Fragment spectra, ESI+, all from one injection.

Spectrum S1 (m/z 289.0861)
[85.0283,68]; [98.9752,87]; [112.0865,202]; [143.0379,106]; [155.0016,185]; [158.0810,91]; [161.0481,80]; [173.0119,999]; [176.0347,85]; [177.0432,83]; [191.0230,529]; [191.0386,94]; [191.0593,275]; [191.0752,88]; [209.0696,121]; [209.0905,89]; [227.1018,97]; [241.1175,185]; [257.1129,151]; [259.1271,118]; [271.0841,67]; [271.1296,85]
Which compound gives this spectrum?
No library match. Formula: undetermined. Low-mass fragments fit 158.0810 C7H12NO3+, 85.0283 C4H5O2+. Retention 26 s.

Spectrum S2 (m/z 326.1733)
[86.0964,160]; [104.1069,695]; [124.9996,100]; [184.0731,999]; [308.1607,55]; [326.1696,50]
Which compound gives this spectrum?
C13H29NO6P+; most likely C13H28NO6P as [M+H]+. No structure assigned. Estimated probability 0.76. Retention 29 s.
Peak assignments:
  86.0964 C5H12N+
  104.1069 C5H14NO+
  124.9996 C2H6O4P+
  184.0731 C5H15NO4P+ (loss of C8H14O2)
  308.1607 C13H27NO5P+ (loss of H2O)
  326.1696 C13H29NO6P+ precursor

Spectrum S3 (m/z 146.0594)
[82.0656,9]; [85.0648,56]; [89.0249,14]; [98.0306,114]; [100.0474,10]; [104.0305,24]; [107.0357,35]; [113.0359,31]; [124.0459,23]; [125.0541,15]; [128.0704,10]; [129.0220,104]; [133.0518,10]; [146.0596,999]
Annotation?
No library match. Formula: undetermined. Low-mass fragments fit 82.0656 C5H8N+. Retention 60 s.

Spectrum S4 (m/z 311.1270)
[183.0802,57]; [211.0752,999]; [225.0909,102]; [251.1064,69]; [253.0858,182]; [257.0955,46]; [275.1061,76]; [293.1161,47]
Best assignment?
C19H19O4+; most likely C19H18O4 as [M+H]+. No structure assigned. Estimated probability 0.80. Retention 135 s.
Chance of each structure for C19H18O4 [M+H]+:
  O=C1CCc2ccc(O)c(c2)-c2cc(ccc2O)CCC(=O)C1 (in silico), p=0.11
  O=C1C=CC(O)Cc2ccc(O)c(c2)-c2cc(ccc2O)CC1, p=0.06
  not listed, p=0.83
Peak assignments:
  183.0802 C13H11O+ (loss of C6H8O3)
  211.0752 C14H11O2+ (loss of C5H8O2)
  225.0909 C15H13O2+ (loss of C4H6O2)
  251.1064 C17H15O2+ (loss of C2H4O2)
  253.0858 C16H13O3+ (loss of C3H6O)
  257.0955 C19H13O+ (loss of 3 H2O)
  275.1061 C19H15O2+ (loss of 2 H2O)
  293.1161 C19H17O3+ (loss of H2O)

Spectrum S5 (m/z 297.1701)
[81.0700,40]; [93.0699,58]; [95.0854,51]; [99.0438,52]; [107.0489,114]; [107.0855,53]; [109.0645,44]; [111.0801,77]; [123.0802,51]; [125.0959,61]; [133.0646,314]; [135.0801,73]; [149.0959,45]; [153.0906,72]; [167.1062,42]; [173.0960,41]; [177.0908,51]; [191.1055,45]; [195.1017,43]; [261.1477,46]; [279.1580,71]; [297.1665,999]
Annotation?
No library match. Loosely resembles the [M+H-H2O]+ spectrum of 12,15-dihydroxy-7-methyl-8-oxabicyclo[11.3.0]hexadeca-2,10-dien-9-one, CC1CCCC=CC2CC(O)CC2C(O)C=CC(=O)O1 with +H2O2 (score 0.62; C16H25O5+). Tentative formulas, best first: C16H25O5+ 0.89; C17H21N4O+ 0.08. Under C16H25O5+: main product ions: 279.1580 C16H23O4+, 261.1477 C16H21O3+, 195.1017 C11H15O3+, 191.1055 C12H15O2+, 177.0908 C11H13O2+, 167.1062 C10H15O2+, 153.0906 C9H13O2+, 149.0959 C10H13O+, 133.0646 C9H9O+, 111.0801 C7H11O+, 109.0645 C7H9O+, 107.0855 C8H11+, 107.0489 C7H7O+, 99.0438 C5H7O2+, 95.0854 C7H11+, 93.0699 C7H9+, 81.0700 C6H9+. Retention 191 s.

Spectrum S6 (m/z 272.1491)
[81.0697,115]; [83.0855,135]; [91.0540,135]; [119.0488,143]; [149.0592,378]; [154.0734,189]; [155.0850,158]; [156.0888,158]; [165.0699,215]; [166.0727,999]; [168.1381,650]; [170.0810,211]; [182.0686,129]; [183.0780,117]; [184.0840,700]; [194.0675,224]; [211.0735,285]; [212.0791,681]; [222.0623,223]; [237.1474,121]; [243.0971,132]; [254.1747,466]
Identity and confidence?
The ion is C13H22NO5+. This scan alone may not settle the call. Retention 209 s.

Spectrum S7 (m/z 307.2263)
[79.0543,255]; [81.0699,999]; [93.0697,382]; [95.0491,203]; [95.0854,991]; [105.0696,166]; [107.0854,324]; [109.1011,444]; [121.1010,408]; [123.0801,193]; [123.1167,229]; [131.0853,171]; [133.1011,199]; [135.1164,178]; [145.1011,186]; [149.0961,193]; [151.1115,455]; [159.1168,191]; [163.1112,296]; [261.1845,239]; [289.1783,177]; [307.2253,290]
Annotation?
The ion is C19H31O3+. This scan alone may not settle the call. Estimated probability 0.97. Retention 352 s.
Peak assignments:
  79.0543 C6H7+
  81.0699 C6H9+
  93.0697 C7H9+
  95.0491 C6H7O+
  95.0854 C7H11+
  105.0696 C8H9+
  107.0854 C8H11+
  109.1011 C8H13+ (loss of C11H18O3)
  123.1167 C9H15+ (loss of C10H16O3)
  131.0853 C10H11+ (loss of C9H20O3)
  133.1011 C10H13+ (loss of C9H18O3)
  135.1164 C10H15+ (loss of C9H16O3)
  145.1011 C11H13+ (loss of C8H18O3)
  149.0961 C10H13O+ (loss of C9H18O2)
  151.1115 C10H15O+ (loss of C9H16O2)
  159.1168 C12H15+ (loss of C7H16O3)
  163.1112 C11H15O+ (loss of C8H16O2)
  261.1845 C17H25O2+ (loss of C2H6O)
  307.2253 C19H31O3+ precursor

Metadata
Organism listed for the study: Homo sapiens
Mass spectrometer: Q Exactive
Preparation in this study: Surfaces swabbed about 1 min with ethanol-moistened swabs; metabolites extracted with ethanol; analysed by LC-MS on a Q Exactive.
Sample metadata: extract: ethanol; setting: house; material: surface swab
Title: Homechem LCMS data
Keywords: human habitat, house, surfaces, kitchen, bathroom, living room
